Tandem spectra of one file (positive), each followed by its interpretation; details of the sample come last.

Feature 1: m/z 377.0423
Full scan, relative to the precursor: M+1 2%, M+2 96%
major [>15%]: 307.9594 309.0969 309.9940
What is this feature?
Reads as inorganic or metal-containing ion. This scan alone may not settle the call. (p = 0.78). Elutes at 55.1 min. Energy setting: 35.

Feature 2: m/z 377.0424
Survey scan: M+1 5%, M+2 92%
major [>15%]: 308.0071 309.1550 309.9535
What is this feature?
Reads as inorganic or metal-containing ion. This scan alone may not settle the call. (p = 0.78). Elutes at 55.1 min. Energy setting: 35.

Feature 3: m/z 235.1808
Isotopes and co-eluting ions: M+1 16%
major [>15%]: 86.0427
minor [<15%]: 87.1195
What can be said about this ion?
Best ion formula, uncertain: C14H23N2O+. Much of the strong signal is not assigned to this ion. Elutes at 55.1 min. Energy setting: 35.

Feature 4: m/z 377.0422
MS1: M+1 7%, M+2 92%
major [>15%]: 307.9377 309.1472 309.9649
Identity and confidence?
Reads as inorganic or metal-containing ion. This scan alone may not settle the call. (p = 0.78). Elutes at 55.1 min. Energy setting: 35.

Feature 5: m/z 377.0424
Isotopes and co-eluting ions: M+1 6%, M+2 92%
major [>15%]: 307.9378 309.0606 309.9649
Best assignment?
Reads as inorganic or metal-containing ion. This scan alone may not settle the call. (p = 0.78). Elutes at 55.1 min. Energy setting: 35.

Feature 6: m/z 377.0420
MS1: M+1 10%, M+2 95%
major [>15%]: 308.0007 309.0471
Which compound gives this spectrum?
Reads as inorganic or metal-containing ion. This scan alone may not settle the call. (p = 0.78). Elutes at 55.2 min. Energy setting: 35.

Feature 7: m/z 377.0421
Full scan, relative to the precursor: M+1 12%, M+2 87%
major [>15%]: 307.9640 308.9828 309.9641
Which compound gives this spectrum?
Reads as inorganic or metal-containing ion. (p = 0.80). Elutes at 55.2 min. Energy setting: 35.

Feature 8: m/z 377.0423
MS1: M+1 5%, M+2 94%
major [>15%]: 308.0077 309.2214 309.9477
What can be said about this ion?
Reads as inorganic or metal-containing ion. This scan alone may not settle the call. (p = 0.78). Elutes at 55.2 min. Energy setting: 35.

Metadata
Listed for the study as a whole: Jatropha curcas, blank sample
Mass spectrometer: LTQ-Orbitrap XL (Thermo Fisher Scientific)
This injection: dev stage: stage 4; isolate: KDRI2022_SE15_JC0004; organism: Jatropha curcas; tissue: fruit
Dataset: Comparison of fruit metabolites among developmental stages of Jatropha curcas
